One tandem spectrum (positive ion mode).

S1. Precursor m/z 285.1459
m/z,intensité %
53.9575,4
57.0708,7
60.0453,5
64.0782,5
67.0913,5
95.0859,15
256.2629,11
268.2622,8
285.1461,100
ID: Best ion formula, uncertain: C16H22NaO3+. This scan alone may not settle the call. tR 349 s.

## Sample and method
Organism or sample type: Rattus norvegicus
MS platform: Q Exactive
Method: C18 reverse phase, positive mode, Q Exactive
Material: feces
Time: time point 4
Sleep: sleep deprivation
Treatment: prebiotic diet (GOS and polydextrose)
Extract: methanol-water methanol-water (1:1)
Latitude and longitude as deposited: 42.06 N, 87.67 W
Strain: Sprague Dawley
Data set: ONR Primary - Stool and Plasma
